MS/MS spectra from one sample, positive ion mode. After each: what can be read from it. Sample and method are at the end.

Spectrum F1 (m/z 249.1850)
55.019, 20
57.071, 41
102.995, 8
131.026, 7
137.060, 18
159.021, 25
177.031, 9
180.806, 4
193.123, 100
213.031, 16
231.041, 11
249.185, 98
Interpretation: Tentatively 3',5'-Bis(tert-butyl)-4'-hydroxyacetophenone, CC(=O)c1cc(C(C)(C)C)c(O)c(C(C)(C)C)c1 or a related isomer (C16H24O2, [M+H]+). Confidence 0.59. Retention time: 599 s.
Annotated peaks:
55.019 = C3H3O+
57.071 = C4H9+
137.060 = C8H9O2+
193.123 = C12H17O2+
249.185 = C16H25O2+ (precursor)
Possible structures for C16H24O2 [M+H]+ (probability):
0.44 3',5'-Bis(tert-butyl)-4'-hydroxyacetophenone, CC(=O)c1cc(C(C)(C)C)c(O)c(C(C)(C)C)c1
0.04 3,5-ditert-butyl-2-methoxybenzaldehyde, COc1c(C=O)cc(C(C)(C)C)cc1C(C)(C)C
0.52 none of these

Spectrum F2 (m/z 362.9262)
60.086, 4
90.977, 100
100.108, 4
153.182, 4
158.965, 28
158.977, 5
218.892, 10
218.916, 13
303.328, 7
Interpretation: Likely inorganic or metal-containing ion. Confidence 0.65. Retention time: 603 s.

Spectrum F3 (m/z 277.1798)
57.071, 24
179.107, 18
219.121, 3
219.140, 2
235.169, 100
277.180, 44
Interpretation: Tentatively (2,6-ditert-butyl-4-formylphenyl) acetate, CC(=O)Oc1c(C(C)(C)C)cc(C=O)cc1C(C)(C)C or a related isomer (C17H24O3, [M+H]+). Confidence 0.51. Retention time: 606 s.
Annotated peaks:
57.071 = C4H9+
179.107 = C11H15O2+
235.169 = C15H23O2+
277.180 = C17H25O3+ (precursor)
Possible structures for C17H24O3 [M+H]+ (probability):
0.21 (2,6-ditert-butyl-4-formylphenyl) acetate, CC(=O)Oc1c(C(C)(C)C)cc(C=O)cc1C(C)(C)C
0.05 (2,4-ditert-butyl-6-formylphenyl) acetate, CC(=O)Oc1c(C=O)cc(C(C)(C)C)cc1C(C)(C)C
0.03 (3,6-ditert-butyl-2-formylphenyl) acetate, CC(=O)Oc1c(C(C)(C)C)ccc(C(C)(C)C)c1C=O
0.03 CC(=O)OC=C1C=C(C(C)(C)C)C(=O)C(C(C)(C)C)=C1
0.68 none of these

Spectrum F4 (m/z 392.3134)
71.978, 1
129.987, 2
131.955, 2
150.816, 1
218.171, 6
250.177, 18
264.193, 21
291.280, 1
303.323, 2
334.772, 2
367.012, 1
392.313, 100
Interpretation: Tentative composition C22H43NNaO3+. A better scan would help confirm this. Retention time: 607 s.

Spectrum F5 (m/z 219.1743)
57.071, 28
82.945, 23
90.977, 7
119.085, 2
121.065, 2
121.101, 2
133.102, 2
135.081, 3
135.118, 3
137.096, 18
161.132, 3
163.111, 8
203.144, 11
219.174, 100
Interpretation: Composition C15H23O+; not identified further. Confidence 0.98. Retention time: 608 s.
Annotated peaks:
57.071 = C4H9+
119.085 = C9H11+
121.065 = C8H9O+
121.101 = C9H13+
133.102 = C10H13+
135.081 = C9H11O+
135.118 = C10H15+
137.096 = C9H13O+
161.132 = C12H17+
163.111 = C11H15O+
203.144 = C14H19O+
219.174 = C15H23O+ (precursor)
Possible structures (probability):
0.30 3,5-Di-tert-butyl-4-hydroxybenzyl alcohol, CC(C)(C)c1cc(CO)cc(C(C)(C)C)c1O as [M+H-H2O]+
0.09 3,5-Di-tert-butylbenzaldehyde, CC(C)(C)c1cc(C=O)cc(C(C)(C)C)c1 as [M+H]+
0.03 C=C1C=C(C(C)(C)C)C(=O)C(C(C)(C)C)=C1 as [M+H]+
0.58 none of these

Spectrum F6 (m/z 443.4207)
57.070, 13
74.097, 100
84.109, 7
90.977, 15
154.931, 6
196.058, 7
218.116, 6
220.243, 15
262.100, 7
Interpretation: Candidate ion formulas, none certain: C26H55N2O3+ (40% of fragment height). Small ions: 74.097 C4H12N+, 57.070 C4H9+. Retention time: 609 s.

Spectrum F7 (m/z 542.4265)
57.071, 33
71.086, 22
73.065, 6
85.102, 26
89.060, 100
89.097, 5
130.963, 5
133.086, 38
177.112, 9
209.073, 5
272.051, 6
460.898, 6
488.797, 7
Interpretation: Tentatively CCCCCCCCCCCOCCOCCOCCOCCOCCOCCOCCOCCO or a related isomer (C27H56O9, [M+NH4]+). Likely class: Organooxygen compounds. Confidence 0.59. Retention time: 611 s.
Annotated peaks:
57.071 = C4H9+
71.086 = C5H11+
73.065 = C4H9O+
85.102 = C6H13+
89.060 = C4H9O2+
89.097 = C5H13O+
133.086 = C6H13O3+
177.112 = C8H17O4+
Possible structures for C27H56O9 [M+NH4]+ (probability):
0.59 CCCCCCCCCCCOCCOCCOCCOCCOCCOCCOCCOCCO
0.41 none of these

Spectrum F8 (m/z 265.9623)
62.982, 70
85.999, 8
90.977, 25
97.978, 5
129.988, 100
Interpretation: Likely inorganic or metal-containing ion. Confidence 0.80. Retention time: 611 s.

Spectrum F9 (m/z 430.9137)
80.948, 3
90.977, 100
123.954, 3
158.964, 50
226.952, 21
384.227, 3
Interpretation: Reads as salt cluster ion (C6H6O12Na7+). Confidence 0.84. Retention time: 615 s.

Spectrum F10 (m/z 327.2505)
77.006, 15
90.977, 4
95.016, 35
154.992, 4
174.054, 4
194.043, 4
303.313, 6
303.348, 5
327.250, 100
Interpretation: Composition C17H36NaO4+; not identified further. This ion alone may not settle the call. Retention time: 615 s.

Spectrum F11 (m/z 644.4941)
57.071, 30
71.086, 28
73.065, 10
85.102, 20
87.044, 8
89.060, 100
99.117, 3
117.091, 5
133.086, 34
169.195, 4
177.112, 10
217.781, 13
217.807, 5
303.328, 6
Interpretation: Tentatively CCCCCCCCCCCCOCCOCCOCCOCCOCCOCCOCCOCCOCCOCCO or a related isomer (C32H66O11, [M+NH4]+). Likely class: Organooxygen compounds. Confidence 0.52. Retention time: 625 s.
Annotated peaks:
57.071 = C4H9+
71.086 = C5H11+
73.065 = C4H9O+
85.102 = C6H13+
87.044 = C4H7O2+
89.060 = C4H9O2+
117.091 = C6H13O2+
133.086 = C6H13O3+
177.112 = C8H17O4+
Possible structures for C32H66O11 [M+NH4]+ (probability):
0.52 CCCCCCCCCCCCOCCOCCOCCOCCOCCOCCOCCOCCOCCOCCO
0.48 none of these

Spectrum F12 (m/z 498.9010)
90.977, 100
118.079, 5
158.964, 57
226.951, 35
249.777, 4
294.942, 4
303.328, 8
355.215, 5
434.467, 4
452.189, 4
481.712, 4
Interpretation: Reads as salt cluster ion (C7H3O10F6Na6+). Confidence 0.96. Retention time: 627 s.

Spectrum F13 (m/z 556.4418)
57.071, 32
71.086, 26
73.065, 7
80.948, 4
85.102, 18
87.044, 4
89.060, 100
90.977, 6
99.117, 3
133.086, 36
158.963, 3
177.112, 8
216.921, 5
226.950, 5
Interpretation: [M+NH4]+ of C28H58O9; probably Octaethylene glycol monododecyl ether, CCCCCCCCCCCCOCCOCCOCCOCCOCCOCCOCCOCCO or a near isomer. Likely class: Organooxygen compounds. Confidence 0.74. Retention time: 628 s.
Annotated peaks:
57.071 = C4H9+
71.086 = C5H11+
73.065 = C4H9O+
85.102 = C6H13+
89.060 = C4H9O2+
133.086 = C6H13O3+
177.112 = C8H17O4+
Possible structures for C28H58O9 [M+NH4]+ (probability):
0.74 Octaethylene glycol monododecyl ether, CCCCCCCCCCCCOCCOCCOCCOCCOCCOCCOCCOCCO
0.26 none of these

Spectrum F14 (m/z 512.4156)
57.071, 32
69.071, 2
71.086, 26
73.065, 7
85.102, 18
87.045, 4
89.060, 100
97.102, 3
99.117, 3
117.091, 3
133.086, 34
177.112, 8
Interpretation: Tentatively Dodecylheptaglycol, CCCCCCCCCCCCOCCOCCOCCOCCOCCOCCOCCO or a related isomer (C26H54O8, [M+NH4]+). Likely class: Organooxygen compounds. Confidence 0.54. Retention time: 628 s.
Annotated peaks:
57.071 = C4H9+
71.086 = C5H11+
73.065 = C4H9O+
85.102 = C6H13+
89.060 = C4H9O2+
133.086 = C6H13O3+
177.112 = C8H17O4+
Possible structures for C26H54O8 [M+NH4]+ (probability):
0.54 Dodecylheptaglycol, CCCCCCCCCCCCOCCOCCOCCOCCOCCOCCOCCO
0.46 none of these

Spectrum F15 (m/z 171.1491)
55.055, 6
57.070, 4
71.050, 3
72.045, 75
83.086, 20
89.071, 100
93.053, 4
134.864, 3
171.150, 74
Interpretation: C9H19N2O+; most likely C9H18N2O as [M+H]+. No structure assigned. Confidence 0.90. Retention time: 628 s.
Annotated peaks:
55.055 = C4H7+
57.070 = C4H9+
72.045 = C3H6NO+
83.086 = C6H11+
89.071 = C3H9N2O+
171.150 = C9H19N2O+ (precursor)
Possible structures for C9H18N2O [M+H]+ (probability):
0.24 3-Cyclohexyl-1,1-dimethylurea, CN(C)C(=O)NC1CCCCC1
0.76 none of these

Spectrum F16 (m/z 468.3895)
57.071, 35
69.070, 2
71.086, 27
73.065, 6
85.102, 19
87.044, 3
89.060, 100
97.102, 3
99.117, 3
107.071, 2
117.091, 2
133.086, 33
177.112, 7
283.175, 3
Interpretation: Tentatively Hexaethylene glycol monododecyl ether, CCCCCCCCCCCCOCCOCCOCCOCCOCCOCCO or a related isomer (C24H50O7, [M+NH4]+). Likely class: Organooxygen compounds. Confidence 0.57. Retention time: 629 s.
Annotated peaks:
57.071 = C4H9+
71.086 = C5H11+
73.065 = C4H9O+
85.102 = C6H13+
Possible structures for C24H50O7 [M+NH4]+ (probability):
0.57 Hexaethylene glycol monododecyl ether, CCCCCCCCCCCCOCCOCCOCCOCCOCCOCCO
0.43 none of these

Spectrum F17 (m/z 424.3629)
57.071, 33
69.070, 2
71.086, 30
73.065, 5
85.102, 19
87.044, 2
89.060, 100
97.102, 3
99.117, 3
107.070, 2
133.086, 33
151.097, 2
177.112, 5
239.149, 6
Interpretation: Tentatively Laureth-5, CCCCCCCCCCCCOCCOCCOCCOCCOCCO or a related isomer (C22H46O6, [M+NH4]+). Confidence 0.69. Retention time: 630 s.
Annotated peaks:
57.071 = C4H9+
71.086 = C5H11+
73.065 = C4H9O+
85.102 = C6H13+
239.149 = C10H23O6+
Possible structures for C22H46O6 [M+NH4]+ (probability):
0.69 Laureth-5, CCCCCCCCCCCCOCCOCCOCCOCCOCCO
0.07 CCCCCC(C)CCCCCOCCOCCOCCOCCOCCO
0.06 CCCCCCCCC(C)CCOCCOCCOCCOCCOCCO
0.03 CCCCCCC(C)CCCCOCCOCCOCCOCCOCCO
0.15 none of these

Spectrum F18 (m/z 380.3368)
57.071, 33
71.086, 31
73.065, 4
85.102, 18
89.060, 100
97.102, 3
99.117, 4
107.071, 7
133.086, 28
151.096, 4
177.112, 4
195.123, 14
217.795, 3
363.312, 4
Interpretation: [M+NH4]+ of C20H42O5; probably 3,6,9,12-Tetraoxatetracosan-1-ol, CCCCCCCCCCCCOCCOCCOCCOCCO or a near isomer. Likely class: Organooxygen compounds. Confidence 0.81. Retention time: 631 s.
Annotated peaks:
57.071 = C4H9+
71.086 = C5H11+
85.102 = C6H13+
107.071 = C4H11O3+
195.123 = C8H19O5+
Possible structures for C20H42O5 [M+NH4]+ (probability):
0.81 3,6,9,12-Tetraoxatetracosan-1-ol, CCCCCCCCCCCCOCCOCCOCCOCCO
0.05 2-[2-[2-[2-(5-methylundecoxy)ethoxy]ethoxy]ethoxy]ethanol, CCCCCCC(C)CCCCOCCOCCOCCOCCO
0.14 none of these

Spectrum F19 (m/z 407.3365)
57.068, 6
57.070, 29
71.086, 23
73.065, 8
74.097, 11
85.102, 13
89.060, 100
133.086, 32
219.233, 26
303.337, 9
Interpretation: [M+H]+ of C22H46O6; probably Laureth-5, CCCCCCCCCCCCOCCOCCOCCOCCOCCO or a near isomer. Likely class: Organooxygen compounds. Confidence 0.85. Retention time: 632 s.
Annotated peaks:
57.070 = C4H9+
71.086 = C5H11+
73.065 = C4H9O+
85.102 = C6H13+
Possible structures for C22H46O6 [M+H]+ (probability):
0.85 Laureth-5, CCCCCCCCCCCCOCCOCCOCCOCCOCCO
0.15 none of these

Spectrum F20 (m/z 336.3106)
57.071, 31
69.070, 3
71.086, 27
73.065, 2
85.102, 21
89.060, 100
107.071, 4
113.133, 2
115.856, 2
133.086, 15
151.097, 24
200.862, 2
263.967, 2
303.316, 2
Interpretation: [M+NH4]+ of C18H38O4; probably Triethylene Glycol Monododecyl Ether, CCCCCCCCCCCCOCCOCCOCCO or a near isomer. Likely class: Organooxygen compounds. Confidence 0.78. Retention time: 632 s.
Annotated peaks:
57.071 = C4H9+
71.086 = C5H11+
85.102 = C6H13+
151.097 = C6H15O4+
Possible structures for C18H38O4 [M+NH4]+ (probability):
0.78 Triethylene Glycol Monododecyl Ether, CCCCCCCCCCCCOCCOCCOCCO
0.03 2-[2-[2-(10-methylundecoxy)ethoxy]ethoxy]ethanol, CC(C)CCCCCCCCCOCCOCCOCCO
0.19 none of these

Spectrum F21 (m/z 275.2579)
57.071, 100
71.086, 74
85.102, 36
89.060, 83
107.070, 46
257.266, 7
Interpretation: [M+H]+ of C16H34O3; probably 2-(2-dodecoxyethoxy)ethanol, CCCCCCCCCCCCOCCOCCO or a near isomer. Likely class: Organooxygen compounds. Confidence 0.77. Retention time: 633 s.
Annotated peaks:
57.071 = C4H9+
71.086 = C5H11+
85.102 = C6H13+
107.070 = C4H11O3+
Possible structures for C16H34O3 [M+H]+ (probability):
0.77 2-(2-dodecoxyethoxy)ethanol, CCCCCCCCCCCCOCCOCCO
0.23 none of these

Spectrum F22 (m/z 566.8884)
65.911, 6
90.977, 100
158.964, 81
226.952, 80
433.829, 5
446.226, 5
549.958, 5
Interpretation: Likely inorganic or metal-containing ion. Confidence 0.80. Retention time: 633 s.

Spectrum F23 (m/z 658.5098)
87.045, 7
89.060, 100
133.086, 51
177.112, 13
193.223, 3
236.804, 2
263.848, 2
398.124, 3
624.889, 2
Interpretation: C33H72NO11+; most likely C33H68O11 as [M+NH4]+. No structure assigned. Likely class: Organooxygen compounds. Confidence 0.78. Retention time: 633 s.
Annotated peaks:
87.045 = C4H7O2+
89.060 = C4H9O2+
133.086 = C6H13O3+
177.112 = C8H17O4+
Possible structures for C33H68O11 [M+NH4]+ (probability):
0.23 C13-Alcohol-10-ethoxylate, CCCCCCCCCCCCCOCCOCCOCCOCCOCCOCCOCCOCCOCCOCCO
0.20 CCCCCCCCCCCC(C)OCCOCCOCCOCCOCCOCCOCCOCCOCCOCCO
0.05 CC(C)CCCCCCCCCCOCCOCCOCCOCCOCCOCCOCCOCCOCCOCCO
0.52 none of these

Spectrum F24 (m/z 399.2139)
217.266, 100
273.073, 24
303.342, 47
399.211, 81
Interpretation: Tentative composition C22H32NaO5+. Retention time: 635 s.

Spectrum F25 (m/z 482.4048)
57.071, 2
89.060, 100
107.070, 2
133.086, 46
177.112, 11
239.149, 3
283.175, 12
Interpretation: C25H56NO7+; most likely C25H52O7 as [M+NH4]+. No structure assigned. Likely class: Organooxygen compounds. Confidence 0.89. Retention time: 637 s.
Annotated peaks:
283.175 = C12H27O7+
Possible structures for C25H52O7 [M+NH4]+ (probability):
0.27 CCCCCCCCCCCCCOCCOCCOCCOCCOCCOCCO
0.08 CCCCCCCCCCCC(C)OCCOCCOCCOCCOCCOCCO (in silico)
0.65 none of these

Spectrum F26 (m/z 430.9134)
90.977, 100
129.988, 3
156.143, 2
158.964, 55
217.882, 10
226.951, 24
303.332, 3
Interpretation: Reads as salt cluster ion (C6H6O12Na7+). Confidence 0.84. Retention time: 637 s.

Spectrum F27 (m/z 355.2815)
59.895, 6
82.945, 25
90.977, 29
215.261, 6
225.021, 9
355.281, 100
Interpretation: Composition C19H40NaO4+; not identified further. This ion alone may not settle the call. Retention time: 638 s.

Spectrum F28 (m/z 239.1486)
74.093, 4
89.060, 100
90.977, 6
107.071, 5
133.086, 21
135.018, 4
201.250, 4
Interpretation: [M+H]+ of C10H22O6; probably pentaethylene glycol, OCCOCCOCCOCCOCCO or a near isomer. Confidence 0.80. Retention time: 639 s.
Annotated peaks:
89.060 = C4H9O2+
107.071 = C4H11O3+
133.086 = C6H13O3+
Possible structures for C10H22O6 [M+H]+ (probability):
0.44 pentaethylene glycol, OCCOCCOCCOCCOCCO
0.56 none of these

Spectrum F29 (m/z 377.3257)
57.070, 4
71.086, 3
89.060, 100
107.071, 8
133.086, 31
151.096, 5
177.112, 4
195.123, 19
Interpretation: Tentatively 2-[2-[2-(2-tridecoxyethoxy)ethoxy]ethoxy]ethanol, CCCCCCCCCCCCCOCCOCCOCCOCCO or a related isomer (C21H44O5, [M+H]+). Confidence 0.58. Retention time: 640 s.
Annotated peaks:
107.071 = C4H11O3+
151.096 = C6H15O4+
195.123 = C8H19O5+
Possible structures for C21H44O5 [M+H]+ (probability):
0.58 2-[2-[2-(2-tridecoxyethoxy)ethoxy]ethoxy]ethanol, CCCCCCCCCCCCCOCCOCCOCCOCCO
0.42 none of these

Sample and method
Acquired on: Q Exactive HF
Run details: run type: blank
Data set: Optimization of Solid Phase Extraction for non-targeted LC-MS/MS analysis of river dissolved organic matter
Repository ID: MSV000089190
